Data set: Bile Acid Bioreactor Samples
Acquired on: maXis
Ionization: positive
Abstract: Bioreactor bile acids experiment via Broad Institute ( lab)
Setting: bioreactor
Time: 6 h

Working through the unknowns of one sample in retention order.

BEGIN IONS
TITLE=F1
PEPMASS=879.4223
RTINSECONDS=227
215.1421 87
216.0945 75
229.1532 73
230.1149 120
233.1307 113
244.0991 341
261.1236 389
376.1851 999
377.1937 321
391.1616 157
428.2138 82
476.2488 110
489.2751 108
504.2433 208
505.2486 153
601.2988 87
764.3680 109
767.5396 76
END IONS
Ion C43H59N8O12+, likely [M+H]+ of C43H58N8O12; structure open.
Peak formulas, by exact mass: 215.1421: C15H19O+

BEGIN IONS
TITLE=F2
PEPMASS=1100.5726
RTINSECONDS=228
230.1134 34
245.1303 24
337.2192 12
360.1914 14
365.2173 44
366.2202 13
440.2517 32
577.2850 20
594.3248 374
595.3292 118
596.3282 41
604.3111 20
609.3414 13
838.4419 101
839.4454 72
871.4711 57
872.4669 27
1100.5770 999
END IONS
Composition C55H78N11O13+; not identified further.

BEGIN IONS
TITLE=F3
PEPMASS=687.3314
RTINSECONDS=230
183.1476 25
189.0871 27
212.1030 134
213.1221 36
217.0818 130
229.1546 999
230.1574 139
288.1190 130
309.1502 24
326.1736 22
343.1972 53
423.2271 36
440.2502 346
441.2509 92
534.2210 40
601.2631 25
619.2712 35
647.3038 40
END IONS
Not annotated.

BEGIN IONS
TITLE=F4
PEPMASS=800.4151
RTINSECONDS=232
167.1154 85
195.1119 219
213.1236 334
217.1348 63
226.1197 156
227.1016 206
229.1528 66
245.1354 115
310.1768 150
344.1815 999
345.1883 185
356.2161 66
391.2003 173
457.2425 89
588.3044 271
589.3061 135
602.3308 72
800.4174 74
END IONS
Ion C39H58N7O11+, likely [M+H]+ of C39H57N7O11; structure open. Class: Carboxylic acids and derivatives.
Peak formulas, by exact mass: 167.1154: C4H15N4O3+; 195.1119: C10H15N2O2+; 213.1236: C10H17N2O3+; 217.1348: C13H17N2O+; 226.1197: C10H16N3O3+; 229.1528: C11H21N2O3+; 800.4174: C39H58N7O11+ precursor

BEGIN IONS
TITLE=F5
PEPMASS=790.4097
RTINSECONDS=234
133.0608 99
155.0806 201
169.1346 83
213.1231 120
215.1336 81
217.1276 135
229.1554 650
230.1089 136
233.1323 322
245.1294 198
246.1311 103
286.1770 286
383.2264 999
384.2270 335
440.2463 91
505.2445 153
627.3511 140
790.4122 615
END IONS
[M+H]+ of C41H55N7O9; a weak lead is CCC(C)C(NC(=O)C1CCCN1C(=O)CNC(=O)C1CCCN1C(=O)C(Cc1ccccc1)NC(=O)C1CCCN1C(=O)C(N)Cc1ccc(O)cc1)C(=O)O or something close to it.
Structure candidates for C41H55N7O9 [M+H]+, most likely first: CCC(C)C(NC(=O)C1CCCN1C(=O)CNC(=O)C1CCCN1C(=O)C(Cc1ccccc1)NC(=O)C1CCCN1C(=O)C(N)Cc1ccc(O)cc1)C(=O)O 68%; not listed 32%
Peak formulas, by exact mass: 133.0608: C4H9N2O3+; 155.0806: C7H11N2O2+; 169.1346: C9H17N2O+; 213.1231: C10H17N2O3+; 229.1554: C11H21N2O3+; 233.1323: C18H17+; 790.4122: C41H56N7O9+ precursor

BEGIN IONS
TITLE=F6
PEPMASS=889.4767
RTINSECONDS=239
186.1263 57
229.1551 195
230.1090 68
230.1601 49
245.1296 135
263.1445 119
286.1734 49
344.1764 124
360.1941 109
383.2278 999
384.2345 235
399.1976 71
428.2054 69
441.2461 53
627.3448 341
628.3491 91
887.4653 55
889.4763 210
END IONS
[M+H]+ of C46H64N8O10; a weak lead is CCC(C)C(NC(=O)C1CCCN1C(=O)CNC(=O)C1CCCN1C(=O)C(Cc1ccccc1)NC(=O)C1CCCN1C(=O)C(Cc1ccc(O)cc1)NC(=O)C(N)C(C)C)C(=O)O or something close to it. Class: Carboxylic acids and derivatives.
Structure candidates for C46H64N8O10 [M+H]+, most likely first: CCC(C)C(NC(=O)C1CCCN1C(=O)CNC(=O)C1CCCN1C(=O)C(Cc1ccccc1)NC(=O)C1CCCN1C(=O)C(Cc1ccc(O)cc1)NC(=O)C(N)C(C)C)C(=O)O 38%; not listed 62%
Peak formulas, by exact mass: 186.1263: C13H16N+; 229.1551: C11H21N2O3+; 889.4763: C46H65N8O10+ precursor

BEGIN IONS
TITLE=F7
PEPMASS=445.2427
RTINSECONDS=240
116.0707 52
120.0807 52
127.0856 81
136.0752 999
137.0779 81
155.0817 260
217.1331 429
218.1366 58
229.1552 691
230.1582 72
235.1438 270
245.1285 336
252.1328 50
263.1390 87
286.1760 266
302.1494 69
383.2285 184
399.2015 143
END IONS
Losses from the precursor: C2H6O to 399.2015. By mass alone: 116.0707 C5H10NO2+.

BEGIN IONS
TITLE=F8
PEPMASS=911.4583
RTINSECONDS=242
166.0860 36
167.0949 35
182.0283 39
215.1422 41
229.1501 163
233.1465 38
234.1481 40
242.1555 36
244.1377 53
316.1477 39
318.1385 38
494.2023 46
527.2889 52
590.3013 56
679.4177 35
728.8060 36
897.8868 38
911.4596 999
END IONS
[M+Na]+ of C46H64N8O10; a weak lead is CCC(C)C(NC(=O)C1CCCN1C(=O)CNC(=O)C1CCCN1C(=O)C(Cc1ccccc1)NC(=O)C1CCCN1C(=O)C(Cc1ccc(O)cc1)NC(=O)C(N)C(C)C)C(=O)O or something close to it. This ion alone may not settle the call.
Peak formulas, by exact mass: 166.0860: C9H12NO2+; 911.4596: C46H64N8NaO10+ precursor

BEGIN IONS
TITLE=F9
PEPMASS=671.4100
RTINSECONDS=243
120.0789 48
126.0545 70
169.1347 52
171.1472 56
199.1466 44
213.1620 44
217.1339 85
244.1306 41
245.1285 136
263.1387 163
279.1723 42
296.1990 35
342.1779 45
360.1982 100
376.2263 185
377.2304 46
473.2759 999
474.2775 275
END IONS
[M+H]+ of C35H54N6O7; a weak lead is CC(C)CC(NC(=O)C(Cc1ccccc1)NC(=O)C1CCCN1C(=O)C1CCCN1C(=O)C(NC(=O)C(N)C(C)C)C(C)C)C(=O)O or something close to it. Class: Polypeptides.
Structure candidates for C35H54N6O7 [M+H]+, most likely first: CC(C)CC(NC(=O)C(Cc1ccccc1)NC(=O)C1CCCN1C(=O)C1CCCN1C(=O)C(NC(=O)C(N)C(C)C)C(C)C)C(=O)O 57%; CCC(C)C(NC(=O)C(Cc1ccccc1)NC(=O)C1CCCN1C(=O)C1CCCN1C(=O)C(NC(=O)C(N)C(C)C)C(C)C)C(=O)O (in silico) 5%; not listed 38%
Peak formulas, by exact mass: 126.0545: C6H8NO2+; 169.1347: C9H17N2O+; 199.1466: C15H19+; 217.1339: C13H17N2O+; 245.1285: C14H17N2O2+; 263.1387: C14H19N2O3+

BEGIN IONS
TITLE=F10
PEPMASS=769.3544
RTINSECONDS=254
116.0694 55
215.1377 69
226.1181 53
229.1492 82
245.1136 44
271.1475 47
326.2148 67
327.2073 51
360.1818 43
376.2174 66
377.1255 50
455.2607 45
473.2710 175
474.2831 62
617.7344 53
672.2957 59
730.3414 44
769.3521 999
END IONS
Ion C39H50N6NaO9+, likely [M+Na]+ of C39H50N6O9; structure open. Class: Polypeptides. This ion alone may not settle the call.
Peak formulas, by exact mass: 116.0694: C5H10NO2+; 769.3521: C39H50N6NaO9+ precursor

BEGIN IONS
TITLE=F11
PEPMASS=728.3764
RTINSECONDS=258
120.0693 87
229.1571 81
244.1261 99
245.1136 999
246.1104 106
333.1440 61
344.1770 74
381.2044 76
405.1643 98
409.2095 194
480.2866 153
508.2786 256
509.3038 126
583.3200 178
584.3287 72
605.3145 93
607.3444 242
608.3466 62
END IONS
Formula candidates: C36H59NO12P+ (100% of fragment height).

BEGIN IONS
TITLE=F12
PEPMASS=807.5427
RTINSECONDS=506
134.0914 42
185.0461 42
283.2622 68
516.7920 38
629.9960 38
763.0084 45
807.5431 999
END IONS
Tentative composition C40H80NaO14+. This ion alone may not settle the call.

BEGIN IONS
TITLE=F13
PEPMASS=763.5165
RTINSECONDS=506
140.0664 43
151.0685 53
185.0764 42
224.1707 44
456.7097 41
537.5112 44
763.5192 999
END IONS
Tentative composition C38H76NaO13+. This scan alone may not settle the call.

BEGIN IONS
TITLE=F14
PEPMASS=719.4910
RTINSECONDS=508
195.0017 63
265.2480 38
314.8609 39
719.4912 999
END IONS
Tentative composition C36H72NaO12+. This scan alone may not settle the call.

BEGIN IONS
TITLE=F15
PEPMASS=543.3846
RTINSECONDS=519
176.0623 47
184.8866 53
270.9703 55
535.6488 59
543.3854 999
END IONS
Composition C28H56NaO8+; not identified further. This ion alone may not settle the call.

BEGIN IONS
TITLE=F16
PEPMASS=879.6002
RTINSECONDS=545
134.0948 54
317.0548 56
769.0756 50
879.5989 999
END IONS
Tentative composition C44H88NaO15+. This ion alone may not settle the call.

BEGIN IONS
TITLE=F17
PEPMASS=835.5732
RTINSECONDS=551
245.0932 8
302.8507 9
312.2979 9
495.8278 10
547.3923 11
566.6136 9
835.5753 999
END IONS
Composition C42H84NaO14+; not identified further. This ion alone may not settle the call.

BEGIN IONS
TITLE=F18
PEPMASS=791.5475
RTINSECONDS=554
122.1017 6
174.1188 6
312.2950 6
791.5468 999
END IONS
Composition C40H80NaO13+; not identified further. This ion alone may not settle the call.

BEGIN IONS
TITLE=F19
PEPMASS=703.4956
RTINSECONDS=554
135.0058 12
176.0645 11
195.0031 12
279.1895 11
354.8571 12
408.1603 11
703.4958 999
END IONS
[M+Na]+ of C36H72O11; a weak lead is CCCCCCCCCCCCCCCCCC(=O)OCCOCCOCCOCCOCCOCCOCCOCCOCCO or something close to it. This scan alone may not settle the call.
Structure candidates for C36H72O11 [M+Na]+, most likely first: CCCCCCCCCCCCCCCCCC(=O)OCCOCCOCCOCCOCCOCCOCCOCCOCCO 63%; not listed 37%

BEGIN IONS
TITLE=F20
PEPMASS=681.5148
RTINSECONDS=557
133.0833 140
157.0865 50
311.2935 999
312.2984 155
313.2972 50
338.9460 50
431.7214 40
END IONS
[M+H]+ of C36H72O11; a weak lead is CCCCCCCCCCCCCCCCCC(=O)OCCOCCOCCOCCOCCOCCOCCOCCOCCO or something close to it. Class: Fatty Acyls.
Structure candidates for C36H72O11 [M+H]+, most likely first: CCCCCCCCCCCCCCCCCC(=O)OCCOCCOCCOCCOCCOCCOCCOCCOCCO 66%; not listed 34%
Peak formulas, by exact mass: 157.0865: C8H13O3+; 311.2935: C20H39O2+

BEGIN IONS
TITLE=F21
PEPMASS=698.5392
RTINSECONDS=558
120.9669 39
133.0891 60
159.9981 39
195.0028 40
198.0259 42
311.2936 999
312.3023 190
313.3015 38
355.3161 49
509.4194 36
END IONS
[M+NH4]+ of C36H72O11; a weak lead is CCCCCCCCCCCCCCCCCC(=O)OCCOCCOCCOCCOCCOCCOCCOCCOCCO or something close to it.
Structure candidates for C36H72O11 [M+NH4]+, most likely first: CCCCCCCCCCCCCCCCCC(=O)OCCOCCOCCOCCOCCOCCOCCOCCOCCO 68%; not listed 32%
Peak formulas, by exact mass: 198.0259: C4H8NO8+; 311.2936: C20H39O2+

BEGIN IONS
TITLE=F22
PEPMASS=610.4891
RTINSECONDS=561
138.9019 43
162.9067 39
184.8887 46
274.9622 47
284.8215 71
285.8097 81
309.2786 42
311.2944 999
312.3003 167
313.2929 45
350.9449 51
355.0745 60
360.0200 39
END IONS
[M+NH4]+ of C32H64O9; a weak lead is CCCCCCCCCCCCCCCCCC(=O)OCCOCCOCCOCCOCCOCCOCCO or something close to it. This scan alone may not settle the call.
Structure candidates for C32H64O9 [M+NH4]+, most likely first: CCCCCCCCCCCCCCCCCC(=O)OCCOCCOCCOCCOCCOCCOCCO 53%; not listed 47%
Peak formulas, by exact mass: 309.2786: C20H37O2+; 311.2944: C20H39O2+

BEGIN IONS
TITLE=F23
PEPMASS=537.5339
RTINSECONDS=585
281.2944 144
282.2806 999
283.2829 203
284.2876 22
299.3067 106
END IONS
[M+H]+ of C34H68N2O2; a weak lead is N-[2-(hexadecanoylamino)ethyl]hexadecanamide, CCCCCCCCCCCCCCCC(=O)NCCNC(=O)CCCCCCCCCCCCCCC or something close to it. Class: Fatty Acyls.
Structure candidates for C34H68N2O2 [M+H]+, most likely first: N-[2-(hexadecanoylamino)ethyl]hexadecanamide, CCCCCCCCCCCCCCCC(=O)NCCNC(=O)CCCCCCCCCCCCCCC 68%; not listed 32%
Peak formulas, by exact mass: 281.2944: C18H37N2+; 282.2806: C18H36NO+; 299.3067: C18H39N2O+

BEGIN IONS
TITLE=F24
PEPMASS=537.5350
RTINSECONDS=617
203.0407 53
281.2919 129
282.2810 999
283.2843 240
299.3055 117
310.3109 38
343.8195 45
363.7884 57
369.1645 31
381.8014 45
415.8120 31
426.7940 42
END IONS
[M+H]+ of C34H68N2O2; a weak lead is N-[2-(hexadecanoylamino)ethyl]hexadecanamide, CCCCCCCCCCCCCCCC(=O)NCCNC(=O)CCCCCCCCCCCCCCC or something close to it. Class: Fatty Acyls.
Structure candidates for C34H68N2O2 [M+H]+, most likely first: N-[2-(hexadecanoylamino)ethyl]hexadecanamide, CCCCCCCCCCCCCCCC(=O)NCCNC(=O)CCCCCCCCCCCCCCC 66%; not listed 34%
Peak formulas, by exact mass: 281.2919: C18H37N2+; 282.2810: C18H36NO+; 299.3055: C18H39N2O+

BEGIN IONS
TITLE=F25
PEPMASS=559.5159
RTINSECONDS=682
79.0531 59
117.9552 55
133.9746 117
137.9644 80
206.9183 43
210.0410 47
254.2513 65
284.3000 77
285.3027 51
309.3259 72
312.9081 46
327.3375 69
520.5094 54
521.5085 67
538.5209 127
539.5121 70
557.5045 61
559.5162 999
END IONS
Tentative composition C34H68N2NaO2+. This ion alone may not settle the call.
